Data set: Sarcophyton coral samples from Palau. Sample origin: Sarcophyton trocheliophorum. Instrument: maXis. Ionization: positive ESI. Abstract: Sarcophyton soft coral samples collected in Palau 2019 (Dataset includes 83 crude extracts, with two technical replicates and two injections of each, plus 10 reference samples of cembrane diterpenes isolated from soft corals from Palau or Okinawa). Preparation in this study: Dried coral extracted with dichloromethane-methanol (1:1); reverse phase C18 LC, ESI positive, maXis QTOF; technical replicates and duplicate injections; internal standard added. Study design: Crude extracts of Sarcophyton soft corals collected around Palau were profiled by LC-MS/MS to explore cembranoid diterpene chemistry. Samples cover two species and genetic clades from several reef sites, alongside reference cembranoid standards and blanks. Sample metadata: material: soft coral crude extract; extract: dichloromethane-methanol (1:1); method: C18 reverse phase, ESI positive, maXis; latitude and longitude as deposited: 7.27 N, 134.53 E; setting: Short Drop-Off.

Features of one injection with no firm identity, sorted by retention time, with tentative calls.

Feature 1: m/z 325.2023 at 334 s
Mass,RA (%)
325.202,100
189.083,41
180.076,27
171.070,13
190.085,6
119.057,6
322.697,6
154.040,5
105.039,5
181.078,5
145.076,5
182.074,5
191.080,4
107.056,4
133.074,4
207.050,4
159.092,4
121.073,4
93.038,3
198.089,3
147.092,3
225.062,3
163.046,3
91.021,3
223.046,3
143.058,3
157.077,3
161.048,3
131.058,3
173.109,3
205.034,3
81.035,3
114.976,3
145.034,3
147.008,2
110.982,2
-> By mass alone: 147.092 C9H11N2+, 145.076 C9H9N2+.

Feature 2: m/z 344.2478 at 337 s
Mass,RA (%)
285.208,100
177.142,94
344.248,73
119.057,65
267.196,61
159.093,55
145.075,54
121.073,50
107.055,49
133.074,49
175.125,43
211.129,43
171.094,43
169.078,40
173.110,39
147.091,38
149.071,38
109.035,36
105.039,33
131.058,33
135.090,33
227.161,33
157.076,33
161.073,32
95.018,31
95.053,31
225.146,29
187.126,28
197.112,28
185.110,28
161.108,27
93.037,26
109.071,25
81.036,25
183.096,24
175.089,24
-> No annotation.

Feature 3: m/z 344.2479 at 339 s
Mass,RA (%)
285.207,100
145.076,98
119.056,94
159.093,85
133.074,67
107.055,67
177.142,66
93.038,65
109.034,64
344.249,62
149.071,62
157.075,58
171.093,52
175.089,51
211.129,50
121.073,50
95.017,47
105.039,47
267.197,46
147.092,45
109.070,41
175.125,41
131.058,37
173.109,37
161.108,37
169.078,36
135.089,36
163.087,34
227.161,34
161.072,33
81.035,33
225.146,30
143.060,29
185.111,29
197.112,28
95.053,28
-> By mass alone: 143.060 C9H7N2+.

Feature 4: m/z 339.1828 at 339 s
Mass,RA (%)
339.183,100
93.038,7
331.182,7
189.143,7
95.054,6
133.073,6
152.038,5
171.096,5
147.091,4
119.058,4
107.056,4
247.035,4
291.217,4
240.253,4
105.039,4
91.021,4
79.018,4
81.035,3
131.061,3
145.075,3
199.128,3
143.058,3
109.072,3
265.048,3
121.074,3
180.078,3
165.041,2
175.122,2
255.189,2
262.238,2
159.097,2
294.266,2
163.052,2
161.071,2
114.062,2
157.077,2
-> By mass alone: 147.091 C9H11N2+, 131.061 C8H7N2+, 79.018 C5H3O+.

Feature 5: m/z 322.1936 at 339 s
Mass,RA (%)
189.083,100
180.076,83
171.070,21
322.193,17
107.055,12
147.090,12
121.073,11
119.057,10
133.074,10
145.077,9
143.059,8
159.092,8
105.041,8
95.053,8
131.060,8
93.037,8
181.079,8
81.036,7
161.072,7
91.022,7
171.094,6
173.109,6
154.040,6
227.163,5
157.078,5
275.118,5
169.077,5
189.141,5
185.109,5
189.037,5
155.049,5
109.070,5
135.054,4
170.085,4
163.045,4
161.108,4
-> By mass alone: 145.077 C9H9N2+, 131.060 C8H7N2+.

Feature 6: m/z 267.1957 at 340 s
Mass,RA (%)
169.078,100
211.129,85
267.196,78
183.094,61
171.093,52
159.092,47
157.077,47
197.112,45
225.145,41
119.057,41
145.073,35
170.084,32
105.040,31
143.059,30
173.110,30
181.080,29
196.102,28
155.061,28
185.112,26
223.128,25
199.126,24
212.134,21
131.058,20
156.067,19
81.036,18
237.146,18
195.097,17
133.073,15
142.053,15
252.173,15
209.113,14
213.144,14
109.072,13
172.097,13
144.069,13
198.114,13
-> Not annotated.

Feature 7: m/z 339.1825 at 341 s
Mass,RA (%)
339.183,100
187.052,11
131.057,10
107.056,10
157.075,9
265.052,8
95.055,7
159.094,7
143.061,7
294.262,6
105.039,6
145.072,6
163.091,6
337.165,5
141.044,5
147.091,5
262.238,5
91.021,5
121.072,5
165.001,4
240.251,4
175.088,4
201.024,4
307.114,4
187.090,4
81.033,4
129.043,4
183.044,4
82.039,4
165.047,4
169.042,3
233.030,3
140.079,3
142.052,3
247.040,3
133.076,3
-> By mass alone: 133.076 C8H9N2+, 81.033 C5H5O+.

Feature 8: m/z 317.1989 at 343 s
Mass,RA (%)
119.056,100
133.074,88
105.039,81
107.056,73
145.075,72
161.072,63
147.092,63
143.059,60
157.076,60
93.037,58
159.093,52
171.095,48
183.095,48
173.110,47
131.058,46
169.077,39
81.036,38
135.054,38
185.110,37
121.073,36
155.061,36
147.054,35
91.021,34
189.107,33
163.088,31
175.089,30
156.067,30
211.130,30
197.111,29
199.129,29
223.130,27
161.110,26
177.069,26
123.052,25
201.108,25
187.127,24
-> By mass alone: 157.076 C10H9N2+, 155.061 C10H7N2+, 147.092 C9H11N2+.

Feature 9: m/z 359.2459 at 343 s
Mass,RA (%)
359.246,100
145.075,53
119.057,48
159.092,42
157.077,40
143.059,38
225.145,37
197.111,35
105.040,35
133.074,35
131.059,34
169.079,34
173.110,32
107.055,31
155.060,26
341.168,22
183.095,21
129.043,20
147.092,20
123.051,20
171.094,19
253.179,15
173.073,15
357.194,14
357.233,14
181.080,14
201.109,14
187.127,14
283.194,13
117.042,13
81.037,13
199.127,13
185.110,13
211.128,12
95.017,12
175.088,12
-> By mass alone: 147.092 C9H11N2+.

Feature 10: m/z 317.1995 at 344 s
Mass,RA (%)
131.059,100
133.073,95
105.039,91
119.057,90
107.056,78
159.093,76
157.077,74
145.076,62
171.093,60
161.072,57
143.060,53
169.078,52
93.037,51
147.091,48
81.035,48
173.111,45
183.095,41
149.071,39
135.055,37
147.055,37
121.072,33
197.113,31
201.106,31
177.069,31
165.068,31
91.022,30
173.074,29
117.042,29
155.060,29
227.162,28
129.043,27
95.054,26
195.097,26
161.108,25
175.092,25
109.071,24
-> By mass alone: 157.077 C10H9N2+, 145.076 C9H9N2+, 143.060 C9H7N2+.

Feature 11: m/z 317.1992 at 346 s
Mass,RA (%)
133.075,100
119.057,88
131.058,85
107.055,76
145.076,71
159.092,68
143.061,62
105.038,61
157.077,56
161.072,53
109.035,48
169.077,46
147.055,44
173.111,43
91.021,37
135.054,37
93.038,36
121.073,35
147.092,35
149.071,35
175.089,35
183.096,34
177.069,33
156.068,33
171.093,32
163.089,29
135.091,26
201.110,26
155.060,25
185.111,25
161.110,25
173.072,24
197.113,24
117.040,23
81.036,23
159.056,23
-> By mass alone: 147.092 C9H11N2+, 145.076 C9H9N2+, 143.061 C9H7N2+.

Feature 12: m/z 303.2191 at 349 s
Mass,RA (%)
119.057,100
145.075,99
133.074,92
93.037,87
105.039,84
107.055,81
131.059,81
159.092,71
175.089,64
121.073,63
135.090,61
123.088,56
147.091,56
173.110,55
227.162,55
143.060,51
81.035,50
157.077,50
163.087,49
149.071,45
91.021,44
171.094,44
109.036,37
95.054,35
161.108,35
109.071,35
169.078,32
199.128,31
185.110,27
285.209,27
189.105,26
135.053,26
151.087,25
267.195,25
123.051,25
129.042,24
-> Losses from the precursor: H2O to 285.209. By mass alone: 151.087 C8H11N2O+, 149.071 C8H9N2O+, 147.091 C9H11N2+, 143.060 C9H7N2+.

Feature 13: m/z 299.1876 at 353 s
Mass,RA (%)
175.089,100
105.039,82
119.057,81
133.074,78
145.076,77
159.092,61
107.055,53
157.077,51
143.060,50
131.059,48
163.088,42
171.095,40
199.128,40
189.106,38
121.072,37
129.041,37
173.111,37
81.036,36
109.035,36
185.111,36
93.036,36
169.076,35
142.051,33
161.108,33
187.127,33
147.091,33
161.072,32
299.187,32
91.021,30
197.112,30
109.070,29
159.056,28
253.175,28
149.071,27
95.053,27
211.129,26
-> By mass alone: 147.091 C9H11N2+, 145.076 C9H9N2+.

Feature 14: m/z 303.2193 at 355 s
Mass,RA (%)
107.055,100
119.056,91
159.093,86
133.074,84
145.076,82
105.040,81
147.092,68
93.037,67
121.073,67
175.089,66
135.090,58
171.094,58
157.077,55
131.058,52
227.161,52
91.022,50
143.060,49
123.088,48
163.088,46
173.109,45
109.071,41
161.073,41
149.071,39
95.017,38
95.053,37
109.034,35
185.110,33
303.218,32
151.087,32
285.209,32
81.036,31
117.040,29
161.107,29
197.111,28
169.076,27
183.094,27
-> Losses from the precursor: H2O to 285.209. By mass alone: 161.107 C10H13N2+, 151.087 C8H11N2O+, 147.092 C9H11N2+, 145.076 C9H9N2+.

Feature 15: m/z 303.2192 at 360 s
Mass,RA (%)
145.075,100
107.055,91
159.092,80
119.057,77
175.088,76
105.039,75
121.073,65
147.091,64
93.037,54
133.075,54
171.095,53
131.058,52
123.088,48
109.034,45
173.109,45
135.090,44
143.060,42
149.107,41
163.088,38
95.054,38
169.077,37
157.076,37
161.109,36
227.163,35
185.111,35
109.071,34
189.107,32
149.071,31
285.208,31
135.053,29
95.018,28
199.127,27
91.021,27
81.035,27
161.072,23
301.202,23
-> Losses from the precursor: H2O to 285.208. By mass alone: 157.076 C10H9N2+, 149.107 C9H13N2+, 143.060 C9H7N2+.

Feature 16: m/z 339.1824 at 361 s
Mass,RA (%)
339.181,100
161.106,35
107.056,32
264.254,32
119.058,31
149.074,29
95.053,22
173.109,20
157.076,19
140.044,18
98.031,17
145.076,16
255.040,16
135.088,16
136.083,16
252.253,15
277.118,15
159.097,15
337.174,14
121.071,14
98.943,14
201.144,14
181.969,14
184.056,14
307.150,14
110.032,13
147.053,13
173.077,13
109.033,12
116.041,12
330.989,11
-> Best ion formula, uncertain: C19H23N4O2+. Much of the strong signal is not assigned to this ion.
